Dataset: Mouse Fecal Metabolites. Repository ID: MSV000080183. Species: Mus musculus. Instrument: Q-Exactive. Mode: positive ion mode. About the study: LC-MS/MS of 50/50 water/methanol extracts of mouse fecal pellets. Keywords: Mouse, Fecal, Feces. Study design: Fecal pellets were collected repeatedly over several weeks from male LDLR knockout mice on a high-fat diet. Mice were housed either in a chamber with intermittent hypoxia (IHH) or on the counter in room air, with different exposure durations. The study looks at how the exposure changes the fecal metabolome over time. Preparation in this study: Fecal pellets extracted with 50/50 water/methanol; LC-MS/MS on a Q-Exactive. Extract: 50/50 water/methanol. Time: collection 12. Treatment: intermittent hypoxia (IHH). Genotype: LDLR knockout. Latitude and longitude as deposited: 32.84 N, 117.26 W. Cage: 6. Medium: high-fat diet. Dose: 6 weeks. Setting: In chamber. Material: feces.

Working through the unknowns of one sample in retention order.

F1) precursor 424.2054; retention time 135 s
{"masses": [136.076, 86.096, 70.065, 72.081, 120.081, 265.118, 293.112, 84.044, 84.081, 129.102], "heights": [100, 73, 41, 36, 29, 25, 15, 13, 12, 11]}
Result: [M+H]+ of C20H29N3O7; a weak lead is Tyr-Ile-Glu, CCC(C)C(NC(=O)C(N)Cc1ccc(O)cc1)C(=O)NC(CCC(=O)O)C(=O)O or something close to it.
Peak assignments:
  70.065: C4H8N+
  72.081: C4H10N+
  84.044: C4H6NO+
  84.081: C5H10N+
  86.096: C5H12N+
  120.081: C8H10N+
  129.102: C6H13N2O+
  136.076: C8H10NO+
  265.118: C13H17N2O4+
  293.112: C14H17N2O5+

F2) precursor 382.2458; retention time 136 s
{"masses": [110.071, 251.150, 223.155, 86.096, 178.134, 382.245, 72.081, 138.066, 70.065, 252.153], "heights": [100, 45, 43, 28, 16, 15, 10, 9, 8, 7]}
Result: [M+H]+ of C18H31N5O4; a weak lead is CCC(C)C(NC(=O)C(Cc1cnc[nH]1)NC(=O)C(N)CC(C)C)C(=O)O or something close to it. Likely class: Polypeptides.
Peak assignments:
  70.065: C4H8N+
  72.081: C4H10N+
  86.096: C5H12N+
  110.071: C5H8N3+
  138.066: C6H8N3O+
  178.134: C10H16N3+
  223.155: C11H19N4O+
  251.150: C12H19N4O2+
  382.245: C18H32N5O4+ precursor

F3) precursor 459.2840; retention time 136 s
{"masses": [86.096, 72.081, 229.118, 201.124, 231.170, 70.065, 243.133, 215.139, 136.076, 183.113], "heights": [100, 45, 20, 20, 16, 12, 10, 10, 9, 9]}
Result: Tentative composition C21H39N4O7+.
Peak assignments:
  70.065: C4H8N+
  72.081: C4H10N+
  86.096: C5H12N+
  136.076: C8H10NO+
  183.113: C9H15N2O2+
  201.124: C9H17N2O3+
  215.139: C10H19N2O3+
  229.118: C10H17N2O4+
  231.170: C11H23N2O3+
  243.133: C11H19N2O4+

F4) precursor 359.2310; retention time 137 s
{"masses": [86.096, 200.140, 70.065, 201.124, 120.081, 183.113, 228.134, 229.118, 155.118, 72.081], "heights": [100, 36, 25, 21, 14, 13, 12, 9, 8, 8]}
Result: [M+H]+ of C16H30N4O5; a weak lead is Asn-Leu-Ile, CCC(C)C(NC(=O)C(CC(C)C)NC(=O)C(N)CC(N)=O)C(=O)O or something close to it. Likely class: Polypeptides.
Peak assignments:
  70.065: C4H8N+
  72.081: C4H10N+
  86.096: C5H12N+
  120.081: C8H10N+
  155.118: C8H15N2O+
  183.113: C9H15N2O2+
  200.140: C9H18N3O2+
  201.124: C9H17N2O3+
  228.134: C10H18N3O3+
  229.118: C10H17N2O4+

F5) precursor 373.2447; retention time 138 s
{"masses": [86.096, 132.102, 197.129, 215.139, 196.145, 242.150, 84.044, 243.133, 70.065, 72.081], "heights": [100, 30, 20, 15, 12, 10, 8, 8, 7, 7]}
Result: [M+H]+ of C17H32N4O5; a weak lead is Gln-Leu-Ile, CCC(C)C(NC(=O)C(CC(C)C)NC(=O)C(N)CCC(N)=O)C(=O)O or something close to it. Likely class: Carboxylic acids and derivatives.
Peak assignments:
  70.065: C4H8N+
  72.081: C4H10N+
  84.044: C4H6NO+
  86.096: C5H12N+
  132.102: C6H14NO2+
  196.145: C10H18N3O+
  197.129: C10H17N2O2+
  215.139: C10H19N2O3+
  242.150: C11H20N3O3+
  243.133: C11H19N2O4+

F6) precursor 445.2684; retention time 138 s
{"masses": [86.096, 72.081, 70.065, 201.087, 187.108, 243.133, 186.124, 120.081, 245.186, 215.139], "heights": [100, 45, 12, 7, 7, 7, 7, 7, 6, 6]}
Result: Tentative composition C20H37N4O7+. A better scan would help confirm this.
Peak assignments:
  70.065: C4H8N+
  72.081: C4H10N+
  86.096: C5H12N+
  120.081: C8H10N+
  186.124: C8H16N3O2+
  187.108: C8H15N2O3+
  201.087: C8H13N2O4+
  215.139: C10H19N2O3+
  243.133: C11H19N2O4+
  245.186: C12H25N2O3+

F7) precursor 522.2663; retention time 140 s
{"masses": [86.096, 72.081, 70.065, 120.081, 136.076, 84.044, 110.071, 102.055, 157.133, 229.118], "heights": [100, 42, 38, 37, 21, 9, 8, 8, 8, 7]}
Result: Fragments with one fitting formula: 120.081 C8H10N+, 102.055 C4H8NO2+, 86.096 C5H12N+, 84.044 C4H6NO+, 72.081 C4H10N+, 70.065 C4H8N+.

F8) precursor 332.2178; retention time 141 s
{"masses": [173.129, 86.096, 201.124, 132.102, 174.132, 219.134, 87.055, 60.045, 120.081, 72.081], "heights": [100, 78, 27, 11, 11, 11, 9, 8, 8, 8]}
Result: [M+H]+ of C15H29N3O5; a weak lead is Leu-Ser-Ile, CCC(C)C(NC(=O)C(CO)NC(=O)C(N)CC(C)C)C(=O)O or something close to it.
Peak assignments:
  60.045: C2H6NO+
  72.081: C4H10N+
  86.096: C5H12N+
  87.055: C3H7N2O+
  120.081: C8H10N+
  132.102: C6H14NO2+
  173.129: C8H17N2O2+
  201.124: C9H17N2O3+
  219.134: C9H19N2O4+
Structure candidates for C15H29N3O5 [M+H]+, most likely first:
  Ile-Ser-Ile, CCC(C)C(N)C(=O)NC(CO)C(=O)NC(C(=O)O)C(C)CC (11%)
  Leu-Ser-Leu, CC(C)CC(N)C(=O)NC(CO)C(=O)NC(CC(C)C)C(=O)O (6%)
  Ile-Ser-Leu, CCC(C)C(N)C(=O)NC(CO)C(=O)NC(CC(C)C)C(=O)O (4%)
  Leu-Ser-Ile, CCC(C)C(NC(=O)C(CO)NC(=O)C(N)CC(C)C)C(=O)O (4%)
  none of these (75%)

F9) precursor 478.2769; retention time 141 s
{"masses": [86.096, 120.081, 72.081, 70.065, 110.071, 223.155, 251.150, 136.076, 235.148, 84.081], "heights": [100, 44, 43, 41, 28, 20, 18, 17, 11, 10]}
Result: Tentative composition C21H40N3O9+. A better scan would help confirm this.
Peak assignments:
  70.065: C4H8N+
  72.081: C4H10N+
  84.081: C5H10N+
  86.096: C5H12N+
  110.071: C5H8N3+
  120.081: C8H10N+
  136.076: C8H10NO+
  223.155: C10H23O5+
  235.148: C18H19+
  251.150: C11H23O6+

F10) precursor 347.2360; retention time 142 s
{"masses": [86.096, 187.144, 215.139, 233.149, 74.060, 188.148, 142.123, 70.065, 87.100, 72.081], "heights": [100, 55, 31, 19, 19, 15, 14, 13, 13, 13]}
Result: Fragments with one fitting formula: 86.096 C5H12N+, 74.060 C3H8NO+, 72.081 C4H10N+, 70.065 C4H8N+. Formula candidates: C17H35N2O3S+, score 0.13. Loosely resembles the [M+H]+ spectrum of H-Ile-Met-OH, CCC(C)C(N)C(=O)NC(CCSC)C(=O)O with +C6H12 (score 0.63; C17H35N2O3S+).

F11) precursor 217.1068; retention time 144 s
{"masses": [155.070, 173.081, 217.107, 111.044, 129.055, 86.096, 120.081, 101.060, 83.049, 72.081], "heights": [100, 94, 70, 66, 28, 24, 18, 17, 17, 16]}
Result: Fragments with one fitting formula: 120.081 C8H10N+, 86.096 C5H12N+, 72.081 C4H10N+.

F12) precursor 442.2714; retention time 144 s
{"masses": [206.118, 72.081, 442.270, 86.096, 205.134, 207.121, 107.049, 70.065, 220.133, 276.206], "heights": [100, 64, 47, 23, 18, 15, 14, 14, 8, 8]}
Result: C25H36N3O4+; most likely C25H35N3O4 as [M+H]+. No structure assigned. Likely class: Phenols.
Peak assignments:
  70.065: C4H8N+
  72.081: C4H10N+
  86.096: C5H12N+
  107.049: C7H7O+
  205.134: C12H17N2O+
  206.118: C12H16NO2+
  220.133: C13H18NO2+
  276.206: C16H26N3O+
  442.270: C25H36N3O4+ precursor
Structure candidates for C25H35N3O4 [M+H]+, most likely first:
  NCCCCN(CCCNC(=O)CCc1ccc(O)cc1)C(=O)CCc1ccc(O)cc1 (in silico) (9%)
  O=C(CCc1ccc(O)cc1)NCCCCNCCCNC(=O)CCc1ccc(O)cc1 (in silico) (5%)
  none of these (86%)

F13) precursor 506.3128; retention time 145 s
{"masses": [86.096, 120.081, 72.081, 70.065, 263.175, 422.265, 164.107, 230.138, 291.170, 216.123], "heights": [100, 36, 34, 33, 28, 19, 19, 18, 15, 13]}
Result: Fragments with one fitting formula: 120.081 C8H10N+, 86.096 C5H12N+, 72.081 C4H10N+, 70.065 C4H8N+.

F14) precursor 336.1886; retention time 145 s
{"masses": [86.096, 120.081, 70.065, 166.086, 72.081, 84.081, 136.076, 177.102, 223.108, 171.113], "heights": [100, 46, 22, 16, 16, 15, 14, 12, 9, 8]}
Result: [M+H]+ of C17H25N3O4; a weak lead is Ile-Gly-Phe, CCC(C)C(N)C(=O)NCC(=O)NC(Cc1ccccc1)C(=O)O or something close to it. Likely class: Polypeptides.
Peak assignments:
  70.065: C4H8N+
  72.081: C4H10N+
  84.081: C5H10N+
  86.096: C5H12N+
  120.081: C8H10N+
  136.076: C8H10NO+
  166.086: C9H12NO2+
  171.113: C8H15N2O2+
  177.102: C10H13N2O+
  223.108: C11H15N2O3+
Structure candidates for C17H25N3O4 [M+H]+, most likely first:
  Ile-Gly-Phe, CCC(C)C(N)C(=O)NCC(=O)NC(Cc1ccccc1)C(=O)O (57%)
  Leu-Gly-Phe, CC(C)CC(N)C(=O)NCC(=O)NC(Cc1ccccc1)C(=O)O (15%)
  none of these (28%)

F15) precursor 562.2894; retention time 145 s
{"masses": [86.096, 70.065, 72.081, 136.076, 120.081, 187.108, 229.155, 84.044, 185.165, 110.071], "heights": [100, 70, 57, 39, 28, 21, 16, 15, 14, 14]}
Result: Fragments with one fitting formula: 120.081 C8H10N+, 86.096 C5H12N+, 84.044 C4H6NO+, 72.081 C4H10N+, 70.065 C4H8N+.
